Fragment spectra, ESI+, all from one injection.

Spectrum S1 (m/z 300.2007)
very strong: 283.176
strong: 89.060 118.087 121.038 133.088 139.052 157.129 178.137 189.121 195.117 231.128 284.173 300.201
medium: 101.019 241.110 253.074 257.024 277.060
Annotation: Composition C12H30NO7+; not identified further. This scan alone may not settle the call. Some main peaks are unassigned, so the spectrum may be mixed. RT = 113 s

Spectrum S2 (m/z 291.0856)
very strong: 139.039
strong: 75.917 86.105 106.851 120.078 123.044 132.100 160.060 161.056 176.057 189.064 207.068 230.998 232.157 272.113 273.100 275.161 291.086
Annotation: Tentative composition C15H15O6+. Some main peaks are unassigned, so the spectrum may be mixed. RT = 130 s

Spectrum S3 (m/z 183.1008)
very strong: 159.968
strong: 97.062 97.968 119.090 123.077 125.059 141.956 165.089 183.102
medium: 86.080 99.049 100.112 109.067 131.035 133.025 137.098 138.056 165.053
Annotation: Composition C10H15O3+; not identified further. This scan alone may not settle the call. Some main peaks are unassigned, so the spectrum may be mixed. RT = 122 s

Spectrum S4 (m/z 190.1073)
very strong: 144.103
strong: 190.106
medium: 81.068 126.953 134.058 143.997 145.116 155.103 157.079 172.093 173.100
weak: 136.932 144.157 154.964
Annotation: Composition C8H16NO4+; not identified further. RT = 132 s

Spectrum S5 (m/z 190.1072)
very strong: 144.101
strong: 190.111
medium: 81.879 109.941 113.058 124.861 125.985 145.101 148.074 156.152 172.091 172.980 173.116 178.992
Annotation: Tentative composition C8H16NO4+. RT = 128 s

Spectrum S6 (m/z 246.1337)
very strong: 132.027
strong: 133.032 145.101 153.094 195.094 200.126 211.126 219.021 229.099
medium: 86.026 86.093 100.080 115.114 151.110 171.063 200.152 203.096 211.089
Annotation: No confident match or formula. RT = 133 s

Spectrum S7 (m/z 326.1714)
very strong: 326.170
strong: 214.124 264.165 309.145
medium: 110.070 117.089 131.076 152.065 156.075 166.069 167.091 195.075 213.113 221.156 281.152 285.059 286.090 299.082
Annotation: Neutral losses: NH3 to 309.145. Formula candidates: C15H24N3O5+ (59% of fragment height). The first would be C15H23N3O5 as [M+H]+. Under C15H24N3O5+: fragments: 309.145 C15H21N2O5+, 214.124 C14H16NO+, 213.113 C11H17O4+, 195.075 C9H11N2O3+, 167.091 C6H15O5+, 166.069 C5H12NO5+, 152.065 C3H10N3O4+, 110.070 C5H8N3+. RT = 119 s

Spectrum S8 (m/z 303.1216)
very strong: 137.060 [C8H9O2+]
medium: 138.062 273.117
weak: 111.042 122.036 135.080 [C9H11O+] 143.118 149.062 168.102 183.079 [C13H11O+] 191.108 [C12H15O2+] 205.010 233.076 246.071 259.091 269.143 270.145 294.114
Annotation: Tentative composition C17H19O5+. This scan alone may not settle the call. Confidence 0.76. RT = 137 s

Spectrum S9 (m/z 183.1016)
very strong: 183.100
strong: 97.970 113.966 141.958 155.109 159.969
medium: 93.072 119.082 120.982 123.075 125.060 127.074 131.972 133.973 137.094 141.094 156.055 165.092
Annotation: Tentative composition C10H15O3+. Some main peaks are unassigned, so the spectrum may be mixed. RT = 125 s

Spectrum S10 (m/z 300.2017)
very strong: 283.176 [C12H27O7+ (NH3 lost)]
medium: 133.085 [C6H13O3+] 177.112 268.071 284.171 [C11H26NO7+ (CH4 lost)]
weak: 89.059 [C4H9O2+] 90.062 97.025 110.072 133.040 151.096 [C6H15O4+] 153.035 159.001 211.089 232.060 267.229 269.049 300.202 [precursor]
Annotation: Tentative composition C12H30NO7+. Another ion of the same compound would help confirm this. Confidence 0.80. RT = 134 s

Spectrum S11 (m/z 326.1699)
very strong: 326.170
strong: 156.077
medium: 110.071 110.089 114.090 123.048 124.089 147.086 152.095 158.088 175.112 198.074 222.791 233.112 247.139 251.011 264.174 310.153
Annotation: Tentative composition C15H24N3O5+. This scan alone may not settle the call. RT = 121 s

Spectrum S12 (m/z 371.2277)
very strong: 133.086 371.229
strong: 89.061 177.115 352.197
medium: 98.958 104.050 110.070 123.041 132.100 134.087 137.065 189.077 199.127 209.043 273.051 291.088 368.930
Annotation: Tentative composition C16H35O9+. Some main peaks are unassigned, so the spectrum may be mixed. RT = 148 s

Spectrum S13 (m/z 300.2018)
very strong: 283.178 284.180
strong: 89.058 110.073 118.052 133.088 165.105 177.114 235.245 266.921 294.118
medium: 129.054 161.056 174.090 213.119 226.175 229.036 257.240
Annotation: Composition C12H30NO7+; not identified further. This scan alone may not settle the call. Some main peaks are unassigned, so the spectrum may be mixed. RT = 120 s

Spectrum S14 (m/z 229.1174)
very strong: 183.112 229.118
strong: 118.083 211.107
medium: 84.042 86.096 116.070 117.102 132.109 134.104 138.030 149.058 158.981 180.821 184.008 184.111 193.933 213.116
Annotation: Likely formula C10H16N2O4 ([M+H]+, ion C10H17N2O4+). RT = 107 s

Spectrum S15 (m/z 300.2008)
very strong: 283.176 [C12H27O7+ (NH3 lost)]
strong: 133.087 [C6H13O3+ (piece *CCOCCOCCO)]
medium: 89.059 [C4H9O2+ (piece *CCOCCO)] 95.083 119.082 137.057 185.129 197.104 225.124 258.255 270.717 281.129 283.216 284.177 290.109
weak: 124.120 255.029 258.182
Annotation: Likely Hexaethylene glycol, OCCOCCOCCOCCOCCOCCO (C12H26O7, [M+NH4]+). Class: Organooxygen compounds. This scan alone may not settle the call. Confidence 0.87. RT = 128 s.
Chance of each structure for C12H26O7 [M+NH4]+: 0.87 Hexaethylene glycol, OCCOCCOCCOCCOCCOCCO | 0.13 other

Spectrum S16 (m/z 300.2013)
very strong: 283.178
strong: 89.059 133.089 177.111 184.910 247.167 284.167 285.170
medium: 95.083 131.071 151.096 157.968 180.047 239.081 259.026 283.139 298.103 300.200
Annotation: Composition C12H30NO7+; not identified further. This scan alone may not settle the call. Some main peaks are unassigned, so the spectrum may be mixed. RT = 114 s

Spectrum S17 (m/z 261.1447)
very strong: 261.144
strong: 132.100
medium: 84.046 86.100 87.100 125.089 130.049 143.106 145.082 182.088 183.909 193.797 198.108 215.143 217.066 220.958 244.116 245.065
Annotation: Composition C11H21N2O5+; not identified further. RT = 101 s

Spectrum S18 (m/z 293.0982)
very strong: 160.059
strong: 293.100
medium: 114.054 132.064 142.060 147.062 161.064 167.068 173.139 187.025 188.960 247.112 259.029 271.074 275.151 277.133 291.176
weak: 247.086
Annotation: Likely EDTA, O=C(O)CN(CCN(CC(=O)O)CC(=O)O)CC(=O)O (C10H16N2O8, [M+H]+). RT = 88 s

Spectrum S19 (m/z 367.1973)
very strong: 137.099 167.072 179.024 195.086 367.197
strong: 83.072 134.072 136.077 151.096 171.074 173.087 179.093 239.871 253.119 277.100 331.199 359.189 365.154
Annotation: Tentative composition C17H27N4O5+. Another ion of the same compound would help confirm this. RT = 137 s

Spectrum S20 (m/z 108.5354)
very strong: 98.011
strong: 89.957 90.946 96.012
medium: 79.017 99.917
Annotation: Reads as inorganic or metal-containing ion. This scan alone may not settle the call. Confidence 0.77. RT = 92 s

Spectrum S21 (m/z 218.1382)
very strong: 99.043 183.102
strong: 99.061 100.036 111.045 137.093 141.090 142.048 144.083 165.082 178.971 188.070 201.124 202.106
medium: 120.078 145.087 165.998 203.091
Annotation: Tentative composition C10H20NO4+. RT = 121 s

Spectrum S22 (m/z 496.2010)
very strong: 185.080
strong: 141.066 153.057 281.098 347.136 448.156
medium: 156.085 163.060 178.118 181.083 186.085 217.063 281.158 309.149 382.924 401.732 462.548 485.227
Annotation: Composition C20H34NO13+; not identified further. This scan alone may not settle the call. RT = 130 s

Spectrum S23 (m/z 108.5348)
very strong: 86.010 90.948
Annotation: Reads as inorganic or metal-containing ion. This scan alone may not settle the call. Confidence 0.75. RT = 93 s

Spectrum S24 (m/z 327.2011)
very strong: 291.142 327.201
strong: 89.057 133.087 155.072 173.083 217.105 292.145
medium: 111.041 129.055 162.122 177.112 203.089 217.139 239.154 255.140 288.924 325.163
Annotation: By mass alone: 162.122 C6H16N3O2+. RT = 144 s

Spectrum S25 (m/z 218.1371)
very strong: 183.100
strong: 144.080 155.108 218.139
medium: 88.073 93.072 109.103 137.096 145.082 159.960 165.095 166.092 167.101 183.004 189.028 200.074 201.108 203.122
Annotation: Composition C10H20NO4+; not identified further. This scan alone may not settle the call. Some main peaks are unassigned, so the spectrum may be mixed. RT = 125 s

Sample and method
Organism: Homo sapiens
MS platform: maXis
Study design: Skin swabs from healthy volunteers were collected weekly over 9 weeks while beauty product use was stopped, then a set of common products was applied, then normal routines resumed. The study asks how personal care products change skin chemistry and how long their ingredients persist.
Time: week 9
Material: skin swab, Face
Treatment: personal products resumed
Clinical group: healthy
Method: C18 positive ESI, maXis Q-TOF
Dataset: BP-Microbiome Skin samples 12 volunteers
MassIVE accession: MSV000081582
